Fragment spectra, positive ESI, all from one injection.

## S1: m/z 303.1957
Mz=81.0701 abundance=30 ion=C6H9+ | Mz=85.0651 abundance=19 ion=C5H9O+ | Mz=93.0700 abundance=27 ion=C7H9+ | Mz=95.0857 abundance=45 ion=C7H11+ | Mz=105.0701 abundance=26 ion=C8H9+ (C11H18O3 lost) | Mz=107.0857 abundance=33 ion=C8H11+ (C11H16O3 lost) | Mz=109.1013 abundance=36 ion=C8H13+ (C11H14O3 lost) | Mz=119.0857 abundance=33 ion=C9H11+ (C10H16O3 lost) | Mz=121.1013 abundance=39 ion=C9H13+ (C10H14O3 lost) | Mz=123.1168 abundance=19 ion=C9H15+ (C10H12O3 lost) | Mz=133.1013 abundance=31 ion=C10H13+ (C9H14O3 lost) | Mz=145.1014 abundance=29 ion=C11H13+ (C8H14O3 lost) | Mz=147.1170 abundance=37 ion=C11H15+ (C8H12O3 lost) | Mz=157.1013 abundance=22 ion=C12H13+ (C7H14O3 lost) | Mz=159.1171 abundance=28 ion=C12H15+ (C7H12O3 lost) | Mz=161.0962 abundance=18 ion=C11H13O+ (C8H14O2 lost) | Mz=171.1172 abundance=20 ion=C13H15+ (C6H12O3 lost) | Mz=173.1327 abundance=24 ion=C13H17+ (C6H10O3 lost) | Mz=257.1912 abundance=27 | Mz=285.1862 abundance=81 | Mz=285.2223 abundance=23 | Mz=303.1965 abundance=100 ion=C19H27O3+ precursor
Annotation: The ion is C19H27O3+. Eluted at 10.0 min.

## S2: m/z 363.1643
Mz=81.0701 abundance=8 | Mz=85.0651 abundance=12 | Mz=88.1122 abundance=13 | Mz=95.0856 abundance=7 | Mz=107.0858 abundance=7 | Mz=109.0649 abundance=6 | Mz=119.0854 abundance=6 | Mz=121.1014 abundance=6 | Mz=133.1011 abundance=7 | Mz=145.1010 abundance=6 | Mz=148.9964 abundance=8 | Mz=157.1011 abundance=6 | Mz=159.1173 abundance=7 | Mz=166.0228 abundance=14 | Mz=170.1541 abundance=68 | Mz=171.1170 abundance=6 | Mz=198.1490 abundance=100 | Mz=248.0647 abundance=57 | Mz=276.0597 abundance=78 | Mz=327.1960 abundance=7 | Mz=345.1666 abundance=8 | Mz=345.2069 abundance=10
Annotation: Tentative composition C16H27O9+. This spectrum alone may not be enough to confirm it. Some main peaks are unassigned, so the spectrum may be mixed. Eluted at 8.4 min.

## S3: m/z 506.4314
Mz=98.0965 abundance=100 ion=C6H12N+ | Mz=128.0706 abundance=5 ion=C6H10NO2+ | Mz=180.1384 abundance=2 | Mz=208.1333 abundance=19 ion=C12H18NO2+ | Mz=225.1599 abundance=22 ion=C12H21N2O2+
Annotation: Tentative composition C30H56N3O3+. Eluted at 11.0 min.

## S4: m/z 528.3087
Mz=79.0544 abundance=4 ion=C6H7+ | Mz=81.0701 abundance=4 | Mz=93.0699 abundance=3 | Mz=95.0856 abundance=5 ion=C7H11+ | Mz=107.0856 abundance=9 ion=C8H11+ | Mz=109.1012 abundance=4 | Mz=112.1121 abundance=85 ion=C7H14N+ | Mz=119.0855 abundance=4 | Mz=123.0805 abundance=5 ion=C8H11O+ | Mz=126.1278 abundance=15 ion=C8H16N+ | Mz=133.1012 abundance=3 | Mz=137.0963 abundance=4 ion=C9H13O+ | Mz=164.1435 abundance=13 ion=C11H18N+ | Mz=248.2012 abundance=4 | Mz=357.2397 abundance=4 | Mz=394.3112 abundance=8 | Mz=412.3213 abundance=56 | Mz=430.3317 abundance=24 ion=C27H44NO3+ (H3PO4 lost) | Mz=448.3430 abundance=8 ion=C27H46NO4+ (HPO3 lost) | Mz=492.2897 abundance=7 | Mz=510.2980 abundance=100 ion=C27H45NO6P+ (H2O lost) | Mz=528.3091 abundance=64 ion=C27H47NO7P+ precursor
Annotation: Tentative composition C27H47NO7P+. Eluted at 9.6 min.

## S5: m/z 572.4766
Mz=81.0701 abundance=2 | Mz=83.0857 abundance=3 | Mz=85.1014 abundance=17 ion=C6H13+ | Mz=87.0443 abundance=6 ion=C4H7O2+ | Mz=89.0598 abundance=100 | Mz=93.0699 abundance=3 | Mz=95.0856 abundance=3 | Mz=99.1168 abundance=2 | Mz=107.0857 abundance=3 | Mz=109.1016 abundance=2 | Mz=117.0911 abundance=4 ion=C6H13O2+ | Mz=119.0858 abundance=3 | Mz=131.0705 abundance=2 | Mz=133.0860 abundance=63 | Mz=177.1124 abundance=17 | Mz=221.1383 abundance=3 | Mz=273.2425 abundance=3 | Mz=283.1748 abundance=3 | Mz=415.2542 abundance=11 | Mz=448.3444 abundance=3 | Mz=555.4098 abundance=5 | Mz=572.4783 abundance=45 ion=C33H63N3NaO3+ precursor
Annotation: C33H63N3NaO3+; most likely C33H63N3O3 as [M+Na]+. No structure assigned. Another ion of the same compound would help confirm this. Eluted at 10.4 min.

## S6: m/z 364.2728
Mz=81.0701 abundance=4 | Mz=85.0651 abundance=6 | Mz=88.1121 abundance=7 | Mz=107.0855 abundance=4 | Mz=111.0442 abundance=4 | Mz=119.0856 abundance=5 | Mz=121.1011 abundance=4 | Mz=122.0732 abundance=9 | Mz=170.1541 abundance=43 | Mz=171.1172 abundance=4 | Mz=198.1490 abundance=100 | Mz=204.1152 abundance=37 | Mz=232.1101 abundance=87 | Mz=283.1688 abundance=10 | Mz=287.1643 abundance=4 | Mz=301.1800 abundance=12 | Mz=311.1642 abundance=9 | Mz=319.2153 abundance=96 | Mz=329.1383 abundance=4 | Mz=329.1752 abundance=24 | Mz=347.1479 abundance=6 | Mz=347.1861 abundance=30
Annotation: Neutral losses: C2H7N to 319.2153. Fragments with one fitting formula: 170.1541 C10H20NO+, 88.1121 C5H14N+, 85.0651 C5H9O+. No confident formula. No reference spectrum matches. Eluted at 8.2 min.

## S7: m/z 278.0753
Mz=81.0701 abundance=2 | Mz=85.0650 abundance=34 ion=C5H9O+ (C6H12BrNO lost) | Mz=88.1122 abundance=4 ion=C5H14N+ (C6H7BrO2 lost) | Mz=95.0858 abundance=2 | Mz=96.0445 abundance=18 ion=C5H6NO+ (C6H15BrO lost) | Mz=100.0757 abundance=2 | Mz=107.0854 abundance=2 | Mz=110.0602 abundance=6 ion=C6H8NO+ (C5H13BrO lost) | Mz=112.0759 abundance=3 ion=C6H10NO+ (C5H11BrO lost) | Mz=127.0758 abundance=2 | Mz=128.0707 abundance=30 ion=C6H10NO2+ (C5H11Br lost) | Mz=142.0865 abundance=8 ion=C7H12NO2+ (C4H9Br lost) | Mz=148.9595 abundance=5 ion=C4H6BrO+ (C7H15NO lost) | Mz=166.1226 abundance=5 ion=C10H16NO+ (CH5BrO lost) | Mz=175.9706 abundance=5 ion=C5H7BrNO+ (C6H14O lost) | Mz=189.9863 abundance=8 ion=C6H9BrNO+ (C5H12O lost) | Mz=198.1490 abundance=67 ion=C11H20NO2+ (HBr lost) | Mz=243.1377 abundance=3 | Mz=260.1707 abundance=2 | Mz=260.2018 abundance=3 | Mz=261.1500 abundance=4 | Mz=278.0754 abundance=100 ion=C11H21BrNO2+ precursor
Annotation: Tentative composition C11H21BrNO2+. Eluted at 8.9 min.

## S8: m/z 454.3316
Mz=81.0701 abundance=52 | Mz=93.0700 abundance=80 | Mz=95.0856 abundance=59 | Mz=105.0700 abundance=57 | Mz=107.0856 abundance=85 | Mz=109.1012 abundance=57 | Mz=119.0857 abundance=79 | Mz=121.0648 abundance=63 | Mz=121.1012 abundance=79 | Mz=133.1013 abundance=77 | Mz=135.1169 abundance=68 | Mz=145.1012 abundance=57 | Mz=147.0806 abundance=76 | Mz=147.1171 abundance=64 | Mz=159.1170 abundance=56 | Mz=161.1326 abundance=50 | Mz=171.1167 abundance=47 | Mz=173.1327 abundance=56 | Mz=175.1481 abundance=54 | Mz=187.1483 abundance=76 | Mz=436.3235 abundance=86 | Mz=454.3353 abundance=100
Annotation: Fragments with one fitting formula: 173.1327 C13H17+, 171.1167 C13H15+, 161.1326 C12H17+, 159.1170 C12H15+, 147.1171 C11H15+, 145.1012 C11H13+, 135.1169 C10H15+, 133.1013 C10H13+, 121.1012 C9H13+, 121.0648 C8H9O+, 119.0857 C9H11+, 109.1012 C8H13+, 107.0856 C8H11+, 105.0700 C8H9+, 95.0856 C7H11+, 93.0700 C7H9+, 81.0701 C6H9+. No confident formula. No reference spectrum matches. Eluted at 9.4 min.

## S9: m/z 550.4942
Mz=81.0701 abundance=1 | Mz=83.0857 abundance=1 | Mz=93.0699 abundance=1 | Mz=107.0856 abundance=1 | Mz=121.1012 abundance=1 | Mz=149.1327 abundance=3 ion=C11H17+ | Mz=166.1591 abundance=8 ion=C11H20N+ | Mz=167.1432 abundance=2 ion=C11H19O+ | Mz=183.1857 abundance=36 ion=C11H23N2+ | Mz=184.1697 abundance=26 ion=C11H22NO+ | Mz=202.1800 abundance=1 | Mz=332.2952 abundance=1 | Mz=348.3375 abundance=3 ion=C22H42N3+ | Mz=349.3216 abundance=15 ion=C22H41N2O+ | Mz=350.3056 abundance=8 ion=C22H40NO2+ | Mz=366.3481 abundance=19 ion=C22H44N3O+ (C11H20O2 lost) | Mz=367.3322 abundance=1 | Mz=451.2858 abundance=1 | Mz=470.3250 abundance=2 | Mz=514.4742 abundance=1 | Mz=532.4837 abundance=25 ion=C33H62N3O2+ (H2O lost) | Mz=550.4944 abundance=100 ion=C33H64N3O3+ precursor
Annotation: Tentatively 1,13,25-triazacyclohexatriacontane-2,14,26-trione, O=C1CCCCCCCCCCNC(=O)CCCCCCCCCCNC(=O)CCCCCCCCCCN1 or a related isomer (C33H63N3O3, [M+H]+). Eluted at 10.3 min.
Structure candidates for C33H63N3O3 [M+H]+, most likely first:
1,13,25-triazacyclohexatriacontane-2,14,26-trione, O=C1CCCCCCCCCCNC(=O)CCCCCCCCCCNC(=O)CCCCCCCCCCN1 (0.10)
not listed (0.90)

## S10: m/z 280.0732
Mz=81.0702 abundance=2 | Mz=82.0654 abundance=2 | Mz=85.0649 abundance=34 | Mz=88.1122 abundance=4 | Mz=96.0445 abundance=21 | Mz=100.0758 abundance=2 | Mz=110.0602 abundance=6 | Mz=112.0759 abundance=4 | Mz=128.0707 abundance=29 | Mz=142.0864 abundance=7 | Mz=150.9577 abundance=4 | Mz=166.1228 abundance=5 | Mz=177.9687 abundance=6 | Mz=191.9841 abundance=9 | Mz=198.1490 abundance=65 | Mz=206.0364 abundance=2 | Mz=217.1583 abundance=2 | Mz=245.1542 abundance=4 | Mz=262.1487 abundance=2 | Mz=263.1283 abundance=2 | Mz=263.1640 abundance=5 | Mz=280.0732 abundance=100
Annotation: Fragments with one fitting formula: 142.0864 C7H12NO2+, 128.0707 C6H10NO2+, 112.0759 C6H10NO+, 110.0602 C6H8NO+, 96.0445 C5H6NO+, 85.0649 C5H9O+. No confident formula. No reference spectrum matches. Eluted at 8.9 min.

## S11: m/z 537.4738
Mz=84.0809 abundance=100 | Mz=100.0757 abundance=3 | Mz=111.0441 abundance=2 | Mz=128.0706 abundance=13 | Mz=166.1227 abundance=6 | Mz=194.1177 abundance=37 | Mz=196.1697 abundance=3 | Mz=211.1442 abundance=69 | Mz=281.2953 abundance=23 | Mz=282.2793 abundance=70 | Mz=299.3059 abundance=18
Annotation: Candidate ion formulas, none certain: C31H61N4O3+ 0.70. Top candidate: [M+H]+ of C31H60N4O3. If C31H61N4O3+: peaks explained: 299.3059 C18H39N2O+, 282.2793 C18H36NO+, 281.2953 C18H37N2+, 211.1442 C11H19N2O2+, 194.1177 C11H16NO2+, 166.1227 C10H16NO+, 128.0706 C6H10NO2+, 84.0809 C5H10N+. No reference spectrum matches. Eluted at 11.1 min.

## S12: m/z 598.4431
Mz=81.0701 abundance=19 ion=C6H9+ | Mz=98.0964 abundance=22 ion=C6H12N+ | Mz=99.0801 abundance=11 ion=C6H11O+ | Mz=100.1120 abundance=13 ion=C6H14N+ | Mz=107.0857 abundance=11 ion=C8H11+ | Mz=119.0857 abundance=11 ion=C9H11+ | Mz=123.0806 abundance=10 ion=C8H11O+ | Mz=128.0709 abundance=12 ion=C6H10NO2+ | Mz=133.1016 abundance=11 ion=C10H13+ | Mz=182.1537 abundance=14 ion=C11H20NO+ | Mz=198.1491 abundance=38 ion=C11H20NO2+ | Mz=209.1659 abundance=13 ion=C12H21N2O+ | Mz=210.1490 abundance=100 ion=C12H20NO2+ | Mz=226.1441 abundance=57 ion=C12H20NO3+ | Mz=228.1597 abundance=23 ion=C12H22NO3+ | Mz=245.1851 abundance=16 | Mz=337.2129 abundance=40 ion=C18H29N2O4+ | Mz=355.2231 abundance=52 ion=C18H31N2O5+ | Mz=452.3123 abundance=34 ion=C24H42N3O5+ (C8H18O2 lost) | Mz=470.3227 abundance=52 ion=C24H44N3O6+ (C8H16O lost) | Mz=545.3145 abundance=13 | Mz=598.4439 abundance=58 ion=C32H60N3O7+ precursor
Annotation: Tentative composition C32H60N3O7+. Eluted at 9.3 min.

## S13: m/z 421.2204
Mz=81.0701 abundance=5 ion=C6H9+ | Mz=83.0493 abundance=9 ion=C5H7O+ | Mz=93.0700 abundance=4 ion=C7H9+ | Mz=95.0493 abundance=4 ion=C6H7O+ | Mz=95.0856 abundance=7 ion=C7H11+ | Mz=97.0648 abundance=10 ion=C6H9O+ | Mz=105.0701 abundance=5 ion=C8H9+ | Mz=107.0855 abundance=7 ion=C8H11+ | Mz=109.0648 abundance=4 ion=C7H9O+ | Mz=109.1013 abundance=5 ion=C8H13+ | Mz=119.0855 abundance=5 ion=C9H11+ | Mz=121.1014 abundance=5 ion=C9H13+ | Mz=123.0807 abundance=4 ion=C8H11O+ | Mz=133.1013 abundance=5 ion=C10H13+ | Mz=145.1014 abundance=4 ion=C11H13+ | Mz=147.1169 abundance=4 ion=C11H15+ | Mz=159.1168 abundance=4 ion=C12H15+ | Mz=170.1539 abundance=6 | Mz=198.1490 abundance=12 | Mz=323.1467 abundance=10 ion=C15H24NaO6+ (C6H10O lost) | Mz=403.2088 abundance=83 ion=C21H32NaO6+ (H2O lost) | Mz=421.2191 abundance=100 ion=C21H34NaO7+ precursor
Annotation: Tentative composition C21H34NaO7+. Eluted at 9.6 min.

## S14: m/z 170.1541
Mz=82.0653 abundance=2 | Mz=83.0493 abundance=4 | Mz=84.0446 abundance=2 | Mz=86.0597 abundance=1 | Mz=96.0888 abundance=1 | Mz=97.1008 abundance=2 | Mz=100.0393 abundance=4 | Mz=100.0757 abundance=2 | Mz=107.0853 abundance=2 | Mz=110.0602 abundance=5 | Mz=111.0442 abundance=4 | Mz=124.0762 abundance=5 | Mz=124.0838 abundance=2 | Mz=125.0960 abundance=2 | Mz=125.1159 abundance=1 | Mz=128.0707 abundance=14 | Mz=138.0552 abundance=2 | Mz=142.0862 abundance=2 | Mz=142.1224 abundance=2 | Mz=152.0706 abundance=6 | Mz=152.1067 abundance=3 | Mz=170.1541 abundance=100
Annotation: C10H20NO+; most likely C10H19NO as [M+H]+. No structure assigned. Eluted at 8.8 min.

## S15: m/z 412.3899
Mz=166.1590 abundance=3 | Mz=183.1857 abundance=32 ion=C11H23N2+ | Mz=349.3217 abundance=32 ion=C22H41N2O+ (C2H9NO lost) | Mz=367.3324 abundance=100 ion=C22H43N2O2+ (C2H7N lost)
Annotation: Tentative composition C24H50N3O2+. Eluted at 9.5 min.

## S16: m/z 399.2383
Mz=81.0701 abundance=22 ion=C6H9+ | Mz=93.0699 abundance=14 ion=C7H9+ | Mz=95.0856 abundance=31 ion=C7H11+ | Mz=105.0699 abundance=8 ion=C8H9+ | Mz=107.0856 abundance=13 ion=C8H11+ | Mz=109.1013 abundance=8 ion=C8H13+ | Mz=123.0805 abundance=11 ion=C8H11O+ | Mz=133.1012 abundance=14 ion=C10H13+ | Mz=145.1011 abundance=9 ion=C11H13+ | Mz=149.1325 abundance=11 ion=C11H17+ | Mz=161.0961 abundance=8 ion=C11H13O+ | Mz=173.1326 abundance=12 ion=C13H17+ | Mz=198.1492 abundance=12 | Mz=203.1068 abundance=16 ion=C13H15O2+ (C8H20O5 lost) | Mz=221.1167 abundance=10 ion=C13H17O3+ (C8H18O4 lost) | Mz=231.1017 abundance=28 | Mz=249.1120 abundance=24 | Mz=267.1226 abundance=20 ion=C14H19O5+ (C7H16O2 lost) | Mz=291.1584 abundance=8 | Mz=309.1694 abundance=57 ion=C17H25O5+ (C4H10O2 lost) | Mz=345.2065 abundance=19 ion=C21H29O4+ (3 H2O lost) | Mz=363.2169 abundance=100 ion=C21H31O5+ (2 H2O lost)
Annotation: Tentative composition C21H35O7+. Another ion of the same compound would help confirm this. Eluted at 9.6 min.

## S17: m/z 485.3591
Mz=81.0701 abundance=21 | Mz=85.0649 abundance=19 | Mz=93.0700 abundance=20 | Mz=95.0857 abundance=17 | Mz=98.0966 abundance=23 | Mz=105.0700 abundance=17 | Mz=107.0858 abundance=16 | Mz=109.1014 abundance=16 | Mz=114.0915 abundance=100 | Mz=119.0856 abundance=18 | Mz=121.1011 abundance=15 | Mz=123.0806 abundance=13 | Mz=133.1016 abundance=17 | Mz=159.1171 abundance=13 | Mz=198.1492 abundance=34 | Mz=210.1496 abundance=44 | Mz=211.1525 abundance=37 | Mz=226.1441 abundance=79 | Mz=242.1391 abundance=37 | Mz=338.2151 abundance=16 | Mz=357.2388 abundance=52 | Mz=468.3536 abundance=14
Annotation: Candidate ion formulas, none certain: C26H49N2O6+ 0.50. If C26H49N2O6+: main product ions: 357.2388 C18H33N2O5+, 242.1391 C12H20NO4+, 226.1441 C12H20NO3+, 210.1496 C12H20NO2+, 198.1492 C11H20NO2+, 159.1171 C12H15+, 133.1016 C10H13+, 123.0806 C8H11O+, 121.1011 C9H13+, 119.0856 C9H11+, 114.0915 C6H12NO+, 109.1014 C8H13+, 107.0858 C8H11+, 105.0700 C8H9+, 98.0966 C6H12N+, 95.0857 C7H11+, 93.0700 C7H9+, 85.0649 C5H9O+, 81.0701 C6H9+. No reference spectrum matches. Eluted at 9.4 min.

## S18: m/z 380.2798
Mz=81.0700 abundance=19 ion=C6H9+ | Mz=95.0855 abundance=20 ion=C7H11+ | Mz=159.1169 abundance=17 ion=C12H15+ | Mz=173.1328 abundance=19 ion=C13H17+ | Mz=205.1228 abundance=19 ion=C13H17O2+ (C9H21NO2 lost) | Mz=217.1227 abundance=20 | Mz=219.1381 abundance=19 ion=C14H19O2+ (C8H19NO2 lost) | Mz=243.1382 abundance=29 | Mz=257.1540 abundance=16 | Mz=271.1695 abundance=28 | Mz=281.1903 abundance=17 ion=C20H25O+ (C2H13NO3 lost) | Mz=299.1645 abundance=37 | Mz=299.2009 abundance=43 ion=C20H27O2+ (C2H11NO2 lost) | Mz=305.2110 abundance=41 ion=C19H29O3+ (C3H9NO lost) | Mz=317.1750 abundance=43 | Mz=317.2116 abundance=94 ion=C20H29O3+ (C2H9NO lost) | Mz=327.1592 abundance=26 | Mz=327.1959 abundance=20 | Mz=335.2219 abundance=100 ion=C20H31O4+ (C2H7N lost) | Mz=345.1697 abundance=71 | Mz=345.2073 abundance=26 | Mz=363.1805 abundance=77
Annotation: C22H38NO4+; most likely C22H34O4 as [M+NH4]+. No structure assigned. Eluted at 8.2 min.

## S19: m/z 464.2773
Mz=81.0700 abundance=5 ion=C6H9+ | Mz=85.0648 abundance=4 ion=C5H9O+ | Mz=93.0699 abundance=5 ion=C7H9+ | Mz=95.0492 abundance=4 ion=C6H7O+ | Mz=95.0855 abundance=7 ion=C7H11+ | Mz=107.0857 abundance=7 ion=C8H11+ | Mz=109.0648 abundance=4 ion=C7H9O+ | Mz=109.1014 abundance=6 ion=C8H13+ | Mz=119.0858 abundance=6 ion=C9H11+ | Mz=121.1012 abundance=6 ion=C9H13+ | Mz=133.1012 abundance=5 ion=C10H13+ | Mz=135.0806 abundance=4 ion=C9H11O+ | Mz=145.1011 abundance=5 ion=C11H13+ | Mz=159.1169 abundance=4 ion=C12H15+ | Mz=161.0961 abundance=3 ion=C11H13O+ | Mz=265.1524 abundance=31 | Mz=354.2042 abundance=10 ion=C20H29NNaO3+ (C7H10O lost) | Mz=383.2187 abundance=4 ion=C22H32NaO4+ (C5H7N lost) | Mz=401.2313 abundance=4 | Mz=429.2224 abundance=7 | Mz=447.2332 abundance=4 | Mz=464.2773 abundance=100 ion=C27H39NNaO4+ precursor
Annotation: The ion is C27H39NNaO4+. Another ion of the same compound would help confirm this. Eluted at 9.5 min.

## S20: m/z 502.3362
Mz=87.0442 abundance=56 ion=C4H7O2+ | Mz=89.0598 abundance=34 ion=C4H9O2+ | Mz=103.0390 abundance=100 ion=C4H7O3+ | Mz=121.0649 abundance=36 ion=C8H9O+ | Mz=131.0704 abundance=43 ion=C6H11O3+ | Mz=133.0860 abundance=21 ion=C6H13O3+ | Mz=135.0805 abundance=23 ion=C9H11O+ | Mz=147.0654 abundance=11 ion=C6H11O4+ | Mz=147.0806 abundance=9 ion=C10H11O+ | Mz=149.0962 abundance=8 ion=C10H13O+ | Mz=165.0911 abundance=29 ion=C10H13O2+ | Mz=172.9556 abundance=11 | Mz=175.0970 abundance=12 ion=C8H15O4+ | Mz=179.1067 abundance=17 ion=C11H15O2+ | Mz=209.1173 abundance=11 ion=C12H17O3+ | Mz=221.1175 abundance=16 ion=C13H17O3+ | Mz=233.1902 abundance=14 ion=C16H25O+ | Mz=241.1436 abundance=29 ion=C13H21O4+ | Mz=277.2169 abundance=20 ion=C18H29O2+ | Mz=309.1690 abundance=8 | Mz=373.1860 abundance=39 ion=C18H29O8+ (C8H19N lost) | Mz=502.3395 abundance=10 ion=C26H48NO8+ precursor
Annotation: Tentatively CC(C)(C)CC(C)(C)c1ccc(OCCOCCOCCOCCOCCOCC(=O)O)cc1 (C26H44O8, [M+NH4]+). Eluted at 10.6 min.
Structure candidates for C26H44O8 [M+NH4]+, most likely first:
CC(C)(C)CC(C)(C)c1ccc(OCCOCCOCCOCCOCCOCC(=O)O)cc1 (0.59)
CCCCCCCCc1ccc(OCCOCCOCCOCCOCCOCC(=O)O)cc1 (0.12)
CCCCCC(C)(C)c1ccc(OCCOCCOCCOCCOCCOCC(=O)O)cc1 (0.03)
not listed (0.26)

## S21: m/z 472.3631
Mz=87.0442 abundance=3 | Mz=89.0598 abundance=32 | Mz=93.0700 abundance=4 ion=C7H9+ | Mz=107.0854 abundance=3 | Mz=109.1013 abundance=5 ion=C8H13+ | Mz=121.0648 abundance=31 ion=C8H9O+ | Mz=133.0860 abundance=33 | Mz=137.0961 abundance=18 ion=C9H13O+ | Mz=147.0805 abundance=5 ion=C10H11O+ | Mz=165.0911 abundance=26 ion=C10H13O2+ | Mz=177.1125 abundance=6 | Mz=209.1173 abundance=13 ion=C12H17O3+ | Mz=227.1280 abundance=3 | Mz=233.1902 abundance=7 ion=C16H25O+ | Mz=271.1533 abundance=3 | Mz=277.2166 abundance=9 | Mz=315.1805 abundance=100 ion=C16H27O6+ (C10H23N lost) | Mz=316.8813 abundance=4 | Mz=321.2424 abundance=3 | Mz=427.3056 abundance=46 ion=C24H43O6+ (C2H7N lost) | Mz=455.0002 abundance=5 | Mz=472.3643 abundance=96 ion=C26H50NO6+ precursor
Annotation: C26H50NO6+; most likely C26H46O6 as [M+NH4]+. No structure assigned. Likely class: Benzene and substituted derivatives. Eluted at 10.5 min.
Structure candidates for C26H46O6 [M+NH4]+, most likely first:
CCOCCOCCOCCOCCOCCOc1ccc(C(C)(C)CC(C)(C)C)cc1 (0.12)
CCCCCCCC(C)(C)c1ccc(OCCOCCOCCOCCOCCO)cc1 (in silico) (0.03)
not listed (0.85)

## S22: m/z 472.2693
Mz=95.0494 abundance=38 ion=C6H7O+ | Mz=95.0857 abundance=21 ion=C7H11+ | Mz=107.0859 abundance=24 ion=C8H11+ | Mz=119.0856 abundance=22 ion=C9H11+ | Mz=121.0652 abundance=25 ion=C8H9O+ | Mz=121.1012 abundance=23 ion=C9H13+ | Mz=123.0804 abundance=19 ion=C8H11O+ | Mz=131.0856 abundance=20 ion=C10H11+ | Mz=133.1013 abundance=22 ion=C10H13+ | Mz=135.0806 abundance=23 ion=C9H11O+ | Mz=143.0858 abundance=55 ion=C11H11+ | Mz=145.1010 abundance=21 ion=C11H13+ | Mz=157.1014 abundance=44 ion=C12H13+ | Mz=169.1015 abundance=21 ion=C13H13+ | Mz=189.1277 abundance=23 ion=C13H17O+ | Mz=195.1171 abundance=24 ion=C15H15+ | Mz=197.1331 abundance=35 ion=C15H17+ | Mz=211.1485 abundance=69 ion=C16H19+ | Mz=224.1194 abundance=21 ion=C16H16O+• | Mz=226.1441 abundance=26 ion=C12H20NO3+ | Mz=239.1435 abundance=100 ion=C17H19O+ | Mz=256.1689 abundance=30 ion=C17H22NO+
Annotation: Tentative composition C27H38NO6+. Eluted at 9.1 min.

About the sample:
Source given for the study: environmental samples
MS platform: Q Exactive
Study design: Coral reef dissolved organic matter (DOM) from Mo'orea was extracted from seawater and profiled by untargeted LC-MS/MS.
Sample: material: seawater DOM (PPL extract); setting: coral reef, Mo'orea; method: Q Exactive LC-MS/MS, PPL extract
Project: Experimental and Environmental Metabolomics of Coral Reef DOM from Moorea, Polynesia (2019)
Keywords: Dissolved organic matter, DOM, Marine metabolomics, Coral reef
